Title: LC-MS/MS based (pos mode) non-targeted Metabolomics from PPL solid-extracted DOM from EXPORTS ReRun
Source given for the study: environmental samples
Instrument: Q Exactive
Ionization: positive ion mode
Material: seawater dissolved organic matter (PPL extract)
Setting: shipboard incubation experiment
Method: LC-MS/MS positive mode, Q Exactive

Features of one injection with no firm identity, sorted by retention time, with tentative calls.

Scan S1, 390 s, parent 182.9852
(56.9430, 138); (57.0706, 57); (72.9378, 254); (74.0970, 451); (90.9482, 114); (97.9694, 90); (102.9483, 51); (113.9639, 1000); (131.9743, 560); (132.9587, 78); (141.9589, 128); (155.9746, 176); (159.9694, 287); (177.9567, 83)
Likely inorganic or metal-containing ion.

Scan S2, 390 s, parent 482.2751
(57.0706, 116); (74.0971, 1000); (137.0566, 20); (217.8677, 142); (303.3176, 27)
By mass alone: 74.0971 C4H12N+. Formula candidates: C25H40NO8+, score 0.34.

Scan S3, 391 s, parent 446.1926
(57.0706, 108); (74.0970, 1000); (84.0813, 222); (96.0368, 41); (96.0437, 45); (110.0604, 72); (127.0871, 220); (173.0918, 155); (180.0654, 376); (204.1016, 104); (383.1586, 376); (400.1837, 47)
By mass alone: 127.0871 C6H11N2O+, 84.0813 C5H10N+, 74.0970 C4H12N+.

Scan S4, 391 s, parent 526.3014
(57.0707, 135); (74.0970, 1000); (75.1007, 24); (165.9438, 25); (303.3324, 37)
Ion formula probably C27H44NO9+. This ion alone may not settle the call.

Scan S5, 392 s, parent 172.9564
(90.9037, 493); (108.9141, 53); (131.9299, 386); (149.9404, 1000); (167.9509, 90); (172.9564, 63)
Likely inorganic or metal-containing ion.

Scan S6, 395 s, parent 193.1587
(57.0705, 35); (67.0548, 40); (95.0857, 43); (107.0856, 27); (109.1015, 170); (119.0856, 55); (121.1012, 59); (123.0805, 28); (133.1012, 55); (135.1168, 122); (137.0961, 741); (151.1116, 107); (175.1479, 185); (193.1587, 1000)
Precursor loses H2O to 175.1479, C3H6 to 151.1116, C4H8 to 137.0961. Assigned ions: 175.1479 C13H19+, 137.0961 C9H13O+, 109.1015 C8H13+. Likely formula C13H20O ([M+H]+, ion C13H21O+).
Ranked candidates for C13H20O [M+H]+: Ionone, CC(=O)C=CC1C(C)=CCCC1(C)C: 0.42; 3,5,5-trimethyl-6-(2-methylprop-1-enyl)cyclohex-3-en-1-one, CC(C)=CC1C(=O)CC(C)=CC1(C)C: 0.04; other: 0.54

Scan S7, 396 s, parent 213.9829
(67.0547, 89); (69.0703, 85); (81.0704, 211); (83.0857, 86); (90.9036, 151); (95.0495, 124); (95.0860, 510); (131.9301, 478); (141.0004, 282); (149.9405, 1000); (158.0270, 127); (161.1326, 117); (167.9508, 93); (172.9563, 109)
Likely iron adduct ion: FeC6H9N3Cl+.

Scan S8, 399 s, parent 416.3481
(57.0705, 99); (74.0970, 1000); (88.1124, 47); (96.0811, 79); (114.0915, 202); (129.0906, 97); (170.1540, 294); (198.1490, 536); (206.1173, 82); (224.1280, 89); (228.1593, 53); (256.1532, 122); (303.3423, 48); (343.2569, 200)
Formula candidates: C22H46N3O4+, score 0.50. The first would be C22H45N3O4 as [M+H]+. Assuming C22H46N3O4+: peaks explained: 198.1490 C11H20NO2+, 170.1540 C10H20NO+, 74.0970 C4H12N+.

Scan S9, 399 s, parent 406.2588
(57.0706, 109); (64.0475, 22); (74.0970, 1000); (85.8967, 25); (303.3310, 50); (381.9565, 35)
Ion formula probably C23H36NO5+.

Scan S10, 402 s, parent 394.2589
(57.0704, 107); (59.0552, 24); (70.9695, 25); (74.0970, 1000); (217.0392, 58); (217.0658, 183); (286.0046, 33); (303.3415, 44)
The ion is C22H36NO5+. A better scan would help confirm this.

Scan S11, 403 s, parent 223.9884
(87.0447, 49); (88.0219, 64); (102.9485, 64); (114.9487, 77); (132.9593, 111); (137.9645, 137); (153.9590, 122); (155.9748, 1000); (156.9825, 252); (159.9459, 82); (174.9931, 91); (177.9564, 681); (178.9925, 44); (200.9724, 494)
Likely inorganic or metal-containing ion.

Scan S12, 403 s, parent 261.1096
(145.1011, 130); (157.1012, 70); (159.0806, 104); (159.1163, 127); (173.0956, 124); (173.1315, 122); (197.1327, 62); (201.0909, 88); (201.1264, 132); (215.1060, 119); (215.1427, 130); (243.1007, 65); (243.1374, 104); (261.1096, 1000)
Precursor loses H2O to 243.1007. Fragment formulas: 159.1163 C12H15+, 145.1011 C11H13+. Likely formula C13H18O4 ([M+Na]+, ion C13H18NaO4+).

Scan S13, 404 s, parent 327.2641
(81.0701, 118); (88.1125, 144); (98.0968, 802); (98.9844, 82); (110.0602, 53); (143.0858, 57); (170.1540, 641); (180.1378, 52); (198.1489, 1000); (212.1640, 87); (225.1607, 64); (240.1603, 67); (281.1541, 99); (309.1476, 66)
Fragment formulas: 198.1489 C11H20NO2+, 170.1540 C10H20NO+, 98.0968 C6H12N+, 88.1125 C5H14N+. Likely formula C18H34N2O3 ([M+H]+, ion C18H35N2O3+).

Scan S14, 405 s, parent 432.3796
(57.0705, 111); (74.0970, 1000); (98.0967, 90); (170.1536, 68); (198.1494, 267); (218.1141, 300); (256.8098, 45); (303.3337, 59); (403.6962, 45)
Formula candidates: C23H50N3O4+, score 0.69. The first would be C23H49N3O4 as [M+H]+. Assuming C23H50N3O4+: assigned ions: 198.1494 C11H20NO2+, 98.0967 C6H12N+, 74.0970 C4H12N+, 57.0705 C4H9+.

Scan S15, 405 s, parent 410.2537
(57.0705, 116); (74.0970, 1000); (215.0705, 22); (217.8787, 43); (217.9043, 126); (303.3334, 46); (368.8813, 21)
Fragment formulas: 74.0970 C4H12N+, 57.0705 C4H9+. Ion formula probably C22H36NO6+.
Ranked candidates for C22H35NO6 [M+H]+: CCCCNC(=O)C1OC2OC3(CCCCC3)OC2C2OC3(CCCCC3)OC12: 0.25; other: 0.75

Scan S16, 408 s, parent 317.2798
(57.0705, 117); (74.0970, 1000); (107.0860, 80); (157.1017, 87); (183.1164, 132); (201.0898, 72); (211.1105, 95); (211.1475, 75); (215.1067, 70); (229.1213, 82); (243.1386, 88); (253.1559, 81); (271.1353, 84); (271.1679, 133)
Fragment formulas: 74.0970 C4H12N+, 57.0705 C4H9+. Ion formula probably C17H37N2O3+.

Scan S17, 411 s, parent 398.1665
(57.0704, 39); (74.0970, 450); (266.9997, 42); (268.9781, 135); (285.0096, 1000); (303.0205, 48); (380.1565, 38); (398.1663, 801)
Likely siloxane background ion.

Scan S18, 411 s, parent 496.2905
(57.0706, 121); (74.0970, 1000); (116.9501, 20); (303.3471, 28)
By mass alone: 74.0970 C4H12N+. Formula candidates: C26H42NO8+, score 0.37.

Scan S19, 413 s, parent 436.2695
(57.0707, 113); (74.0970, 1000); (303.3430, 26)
Ion formula probably C24H38NO6+. This ion alone may not settle the call.

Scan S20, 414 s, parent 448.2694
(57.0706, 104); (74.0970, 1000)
Main product ions: 74.0970 C4H12N+, 57.0706 C4H9+. Ion formula probably C25H38NO6+.

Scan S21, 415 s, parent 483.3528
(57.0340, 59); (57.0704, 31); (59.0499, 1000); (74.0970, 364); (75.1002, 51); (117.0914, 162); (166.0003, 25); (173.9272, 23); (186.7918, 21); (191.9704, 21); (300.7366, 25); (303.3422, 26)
Fragments: 117.0914 C6H13O2+, 59.0499 C3H7O+. [M+H]+ of C24H50O9; probably PPG (8), CC(O)COC(C)COC(C)COC(C)COC(C)COC(C)COC(C)COC(C)CO or a near isomer. Likely class: Organooxygen compounds.
Ranked candidates for C24H50O9 [M+H]+: PPG (8), CC(O)COC(C)COC(C)COC(C)COC(C)COC(C)COC(C)COC(C)CO: 0.43; CC(O)COC(C)COC(C)COC(C)COCC(C)OCC(C)OCC(C)OCC(C)O: 0.06; other: 0.51

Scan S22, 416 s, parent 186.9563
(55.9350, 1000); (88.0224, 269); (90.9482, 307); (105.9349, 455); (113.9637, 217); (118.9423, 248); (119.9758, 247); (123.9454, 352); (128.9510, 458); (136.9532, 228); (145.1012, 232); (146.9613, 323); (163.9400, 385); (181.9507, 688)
Likely inorganic or metal-containing ion.

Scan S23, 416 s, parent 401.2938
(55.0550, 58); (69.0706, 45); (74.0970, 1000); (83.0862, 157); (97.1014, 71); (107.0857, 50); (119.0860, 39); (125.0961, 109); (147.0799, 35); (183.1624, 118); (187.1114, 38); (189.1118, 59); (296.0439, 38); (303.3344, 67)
By mass alone: 125.0961 C8H13O+, 97.1014 C7H13+, 74.0970 C4H12N+.

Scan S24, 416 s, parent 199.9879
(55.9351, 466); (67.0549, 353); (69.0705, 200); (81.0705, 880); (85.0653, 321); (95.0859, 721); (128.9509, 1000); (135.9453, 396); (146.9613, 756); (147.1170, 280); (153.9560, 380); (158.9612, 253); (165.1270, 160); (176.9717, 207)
Likely iron adduct ion: FeC5H8N2O3+.

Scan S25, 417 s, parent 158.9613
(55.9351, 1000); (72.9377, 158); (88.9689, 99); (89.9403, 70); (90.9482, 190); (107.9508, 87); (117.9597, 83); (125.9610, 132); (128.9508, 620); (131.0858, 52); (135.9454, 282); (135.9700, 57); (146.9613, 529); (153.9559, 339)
Likely inorganic or metal-containing ion.

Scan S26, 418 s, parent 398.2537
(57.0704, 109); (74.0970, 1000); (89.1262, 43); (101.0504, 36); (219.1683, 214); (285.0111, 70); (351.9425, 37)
Main product ions: 74.0970 C4H12N+, 57.0704 C4H9+. Ion formula probably C21H36NO6+.

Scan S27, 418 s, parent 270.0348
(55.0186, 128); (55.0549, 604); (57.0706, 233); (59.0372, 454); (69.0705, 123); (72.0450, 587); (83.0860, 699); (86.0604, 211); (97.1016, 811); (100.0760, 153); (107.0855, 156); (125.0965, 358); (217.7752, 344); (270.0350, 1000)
By mass alone: 72.0450 C3H6NO+, 69.0705 C5H9+.

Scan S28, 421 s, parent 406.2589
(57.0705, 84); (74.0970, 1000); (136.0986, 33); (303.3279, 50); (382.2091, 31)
Fragment formulas: 74.0970 C4H12N+, 57.0705 C4H9+. Ion formula probably C23H36NO5+.

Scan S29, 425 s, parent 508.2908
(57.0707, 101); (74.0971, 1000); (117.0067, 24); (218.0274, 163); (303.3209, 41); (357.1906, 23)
Ion formula probably C27H42NO8+. A better scan would help confirm this.
